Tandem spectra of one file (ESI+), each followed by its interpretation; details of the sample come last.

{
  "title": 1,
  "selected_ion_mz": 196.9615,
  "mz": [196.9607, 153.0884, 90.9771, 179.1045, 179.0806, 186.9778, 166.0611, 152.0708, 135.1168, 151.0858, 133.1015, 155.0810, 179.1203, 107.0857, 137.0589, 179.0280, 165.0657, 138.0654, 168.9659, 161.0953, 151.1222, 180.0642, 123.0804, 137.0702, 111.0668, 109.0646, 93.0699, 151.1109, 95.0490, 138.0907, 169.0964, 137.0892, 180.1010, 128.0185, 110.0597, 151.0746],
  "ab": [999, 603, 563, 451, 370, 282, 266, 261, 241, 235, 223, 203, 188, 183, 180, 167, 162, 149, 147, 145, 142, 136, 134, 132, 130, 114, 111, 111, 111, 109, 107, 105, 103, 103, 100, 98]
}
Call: Mass differences fit CO to 168.9659. Eluted at 1.3 min.

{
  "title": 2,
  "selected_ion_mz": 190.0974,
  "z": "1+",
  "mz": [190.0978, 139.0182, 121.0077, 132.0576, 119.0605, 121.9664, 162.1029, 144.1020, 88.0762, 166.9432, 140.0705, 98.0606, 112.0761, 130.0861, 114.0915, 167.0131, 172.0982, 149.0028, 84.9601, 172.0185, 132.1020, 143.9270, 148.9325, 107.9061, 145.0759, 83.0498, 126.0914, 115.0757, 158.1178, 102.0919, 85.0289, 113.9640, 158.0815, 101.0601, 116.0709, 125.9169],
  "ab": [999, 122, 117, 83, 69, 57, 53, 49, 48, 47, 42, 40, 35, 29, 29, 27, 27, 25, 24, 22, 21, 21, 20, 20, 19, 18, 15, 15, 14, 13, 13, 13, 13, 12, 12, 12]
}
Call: Mass differences fit CO to 162.1029, CH3NO to 145.0759. Fragment formulas: 162.1029 C9H12N3+, 119.0605 C7H7N2+, 112.0761 C6H10NO+, 98.0606 C5H8NO+. Ion formula probably C10H12N3O+. Eluted at 1.3 min.

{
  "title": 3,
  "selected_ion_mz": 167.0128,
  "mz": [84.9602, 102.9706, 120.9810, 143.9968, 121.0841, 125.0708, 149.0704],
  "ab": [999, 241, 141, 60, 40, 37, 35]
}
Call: Reads as inorganic or metal-containing ion. Eluted at 1.3 min.

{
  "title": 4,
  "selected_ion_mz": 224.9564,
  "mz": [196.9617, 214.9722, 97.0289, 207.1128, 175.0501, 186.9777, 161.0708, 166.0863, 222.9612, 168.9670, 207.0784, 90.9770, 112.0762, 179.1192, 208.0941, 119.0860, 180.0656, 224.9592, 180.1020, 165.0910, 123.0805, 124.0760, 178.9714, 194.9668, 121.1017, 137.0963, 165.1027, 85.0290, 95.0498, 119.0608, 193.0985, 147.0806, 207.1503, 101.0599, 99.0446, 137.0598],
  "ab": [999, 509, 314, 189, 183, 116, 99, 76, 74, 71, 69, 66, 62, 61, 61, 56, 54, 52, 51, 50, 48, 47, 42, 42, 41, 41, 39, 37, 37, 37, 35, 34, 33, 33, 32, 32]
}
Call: Reads as iron adduct ion (FeC3H7NO7+). Eluted at 1.3 min.

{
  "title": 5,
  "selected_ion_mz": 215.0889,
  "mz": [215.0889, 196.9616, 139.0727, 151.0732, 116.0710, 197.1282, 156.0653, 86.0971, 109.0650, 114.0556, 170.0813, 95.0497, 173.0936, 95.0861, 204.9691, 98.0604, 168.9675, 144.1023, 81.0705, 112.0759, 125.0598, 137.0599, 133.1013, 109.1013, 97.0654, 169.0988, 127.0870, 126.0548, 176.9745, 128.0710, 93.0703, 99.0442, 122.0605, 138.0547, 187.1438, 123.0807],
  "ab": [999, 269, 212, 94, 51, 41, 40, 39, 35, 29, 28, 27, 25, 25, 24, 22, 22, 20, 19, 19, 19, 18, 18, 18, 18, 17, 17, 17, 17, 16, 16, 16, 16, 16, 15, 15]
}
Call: Mass differences fit CH2O2 + H2O to 151.0732. Low-mass fragments fit 170.0813 C8H12NO3+, 122.0605 C7H8NO+, 112.0759 C6H10NO+, 98.0604 C5H8NO+. Eluted at 1.3 min.

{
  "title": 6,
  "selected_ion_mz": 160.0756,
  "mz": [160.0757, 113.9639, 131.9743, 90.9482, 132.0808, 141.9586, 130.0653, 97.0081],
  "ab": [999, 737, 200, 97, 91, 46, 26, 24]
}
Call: Mass differences fit CO to 132.0808. Ion formula probably C10H10NO+. May be an in-source fragment. Eluted at 1.3 min.

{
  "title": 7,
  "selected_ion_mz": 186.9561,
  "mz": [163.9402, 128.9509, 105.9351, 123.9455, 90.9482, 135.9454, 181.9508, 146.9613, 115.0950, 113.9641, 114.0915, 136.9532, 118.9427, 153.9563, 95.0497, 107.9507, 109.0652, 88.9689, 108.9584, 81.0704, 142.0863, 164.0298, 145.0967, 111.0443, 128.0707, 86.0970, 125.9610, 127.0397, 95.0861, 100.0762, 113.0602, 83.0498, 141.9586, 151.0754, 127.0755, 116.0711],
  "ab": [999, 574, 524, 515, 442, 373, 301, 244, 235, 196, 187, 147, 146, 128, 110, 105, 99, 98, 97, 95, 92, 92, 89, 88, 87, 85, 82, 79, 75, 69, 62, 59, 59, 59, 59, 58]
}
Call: Reads as inorganic or metal-containing ion. Eluted at 1.3 min.

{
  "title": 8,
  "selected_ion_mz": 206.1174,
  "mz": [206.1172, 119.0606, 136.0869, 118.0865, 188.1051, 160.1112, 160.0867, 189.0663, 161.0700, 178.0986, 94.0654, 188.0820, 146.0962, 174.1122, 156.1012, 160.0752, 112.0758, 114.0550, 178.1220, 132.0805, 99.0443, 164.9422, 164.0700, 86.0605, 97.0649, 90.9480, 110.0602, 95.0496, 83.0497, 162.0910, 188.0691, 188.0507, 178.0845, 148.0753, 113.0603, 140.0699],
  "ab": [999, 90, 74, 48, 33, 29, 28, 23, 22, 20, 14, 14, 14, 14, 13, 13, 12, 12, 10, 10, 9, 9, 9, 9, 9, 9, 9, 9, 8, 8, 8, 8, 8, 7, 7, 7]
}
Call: Mass differences fit CO to 178.1220, C3H6 to 164.0700, C2H6O to 160.0752, C2H4O2 to 146.0962. Main product ions: 146.0962 C10H12N+, 118.0865 C5H12NO2+, 94.0654 C6H8N+. Ion formula probably C12H16NO2+. Eluted at 1.3 min.

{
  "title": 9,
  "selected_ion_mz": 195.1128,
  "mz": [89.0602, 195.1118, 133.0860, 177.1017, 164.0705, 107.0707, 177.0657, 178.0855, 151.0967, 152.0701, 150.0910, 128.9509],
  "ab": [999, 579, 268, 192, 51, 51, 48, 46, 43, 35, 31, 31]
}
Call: Mass differences fit H2O to 177.1017. Ion formula C10H15N2O2+; adduct and structure open. A better scan would help confirm this. Eluted at 1.3 min.

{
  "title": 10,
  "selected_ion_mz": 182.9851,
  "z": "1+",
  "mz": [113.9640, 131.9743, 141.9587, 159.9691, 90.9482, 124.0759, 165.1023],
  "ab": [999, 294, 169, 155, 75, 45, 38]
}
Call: Reads as inorganic or metal-containing ion. Eluted at 1.3 min.

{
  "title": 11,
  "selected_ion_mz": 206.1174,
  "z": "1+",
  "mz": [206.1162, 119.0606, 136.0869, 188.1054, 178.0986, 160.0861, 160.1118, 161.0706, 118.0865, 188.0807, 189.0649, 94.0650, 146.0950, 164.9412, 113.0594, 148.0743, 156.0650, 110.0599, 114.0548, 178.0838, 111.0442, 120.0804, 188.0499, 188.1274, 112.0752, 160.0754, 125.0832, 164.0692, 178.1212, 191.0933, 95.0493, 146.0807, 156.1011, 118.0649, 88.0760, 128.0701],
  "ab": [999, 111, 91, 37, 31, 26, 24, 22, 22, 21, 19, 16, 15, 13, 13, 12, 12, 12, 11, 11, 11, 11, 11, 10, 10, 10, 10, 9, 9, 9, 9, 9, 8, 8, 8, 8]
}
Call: Mass differences fit CH2O2 to 160.1118. Low-mass fragments fit 136.0869 C7H10N3+, 114.0548 C5H8NO2+, 111.0442 C6H7O2+, 110.0599 C6H8NO+, 94.0650 C6H8N+. Eluted at 1.4 min.

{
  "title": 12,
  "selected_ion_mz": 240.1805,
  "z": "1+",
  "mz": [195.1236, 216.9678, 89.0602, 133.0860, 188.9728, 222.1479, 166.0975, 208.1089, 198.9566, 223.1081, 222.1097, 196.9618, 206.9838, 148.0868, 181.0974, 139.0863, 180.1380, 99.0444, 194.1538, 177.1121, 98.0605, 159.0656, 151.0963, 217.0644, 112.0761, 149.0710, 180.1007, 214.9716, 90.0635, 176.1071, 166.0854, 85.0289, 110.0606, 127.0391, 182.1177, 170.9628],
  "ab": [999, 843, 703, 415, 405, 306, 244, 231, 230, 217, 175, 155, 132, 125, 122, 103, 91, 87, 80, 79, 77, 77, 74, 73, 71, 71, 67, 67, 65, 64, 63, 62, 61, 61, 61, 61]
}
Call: Mass differences fit C2H7N to 195.1236. Ion formula C10H26NO5+; adduct and structure open. A better scan would help confirm this. Eluted at 1.3 min.

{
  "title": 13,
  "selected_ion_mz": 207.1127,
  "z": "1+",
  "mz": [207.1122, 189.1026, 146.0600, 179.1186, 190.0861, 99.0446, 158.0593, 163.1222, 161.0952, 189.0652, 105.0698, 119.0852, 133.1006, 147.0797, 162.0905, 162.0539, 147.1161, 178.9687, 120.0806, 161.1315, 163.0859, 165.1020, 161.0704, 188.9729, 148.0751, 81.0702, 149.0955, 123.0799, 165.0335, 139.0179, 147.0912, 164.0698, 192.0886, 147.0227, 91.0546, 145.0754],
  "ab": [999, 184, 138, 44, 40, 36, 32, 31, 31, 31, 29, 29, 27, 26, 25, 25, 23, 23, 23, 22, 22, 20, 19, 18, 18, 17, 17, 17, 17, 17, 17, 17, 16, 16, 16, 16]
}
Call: Mass differences fit NH3 to 190.0861, H2O to 189.1026, CO to 179.1186, CO2 to 163.1222. Ion formula C11H15N2O2+; adduct and structure open. A better scan would help confirm this. Eluted at 1.4 min.

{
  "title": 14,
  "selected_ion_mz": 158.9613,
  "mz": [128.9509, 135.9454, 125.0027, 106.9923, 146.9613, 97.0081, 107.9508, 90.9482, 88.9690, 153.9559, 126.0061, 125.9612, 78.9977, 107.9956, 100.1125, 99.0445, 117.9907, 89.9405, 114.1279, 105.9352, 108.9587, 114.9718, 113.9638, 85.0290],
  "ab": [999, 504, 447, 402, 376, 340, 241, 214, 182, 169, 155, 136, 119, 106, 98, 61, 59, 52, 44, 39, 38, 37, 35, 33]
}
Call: Reads as iron adduct ion (FeC3H5NO3+). Eluted at 1.3 min.

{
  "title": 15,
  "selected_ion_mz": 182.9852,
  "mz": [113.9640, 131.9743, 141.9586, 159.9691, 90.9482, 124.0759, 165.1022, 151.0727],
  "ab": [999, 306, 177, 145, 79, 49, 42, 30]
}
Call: Reads as inorganic or metal-containing ion. Eluted at 1.2 min.

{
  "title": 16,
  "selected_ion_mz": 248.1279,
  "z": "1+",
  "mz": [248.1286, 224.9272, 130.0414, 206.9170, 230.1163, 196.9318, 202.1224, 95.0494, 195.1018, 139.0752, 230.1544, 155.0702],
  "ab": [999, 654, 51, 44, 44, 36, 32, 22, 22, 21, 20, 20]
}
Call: Ion formula probably C14H18NO3+. Eluted at 1.3 min.

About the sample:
Source given for the study: environmental samples
MS platform: Q Exactive
Preparation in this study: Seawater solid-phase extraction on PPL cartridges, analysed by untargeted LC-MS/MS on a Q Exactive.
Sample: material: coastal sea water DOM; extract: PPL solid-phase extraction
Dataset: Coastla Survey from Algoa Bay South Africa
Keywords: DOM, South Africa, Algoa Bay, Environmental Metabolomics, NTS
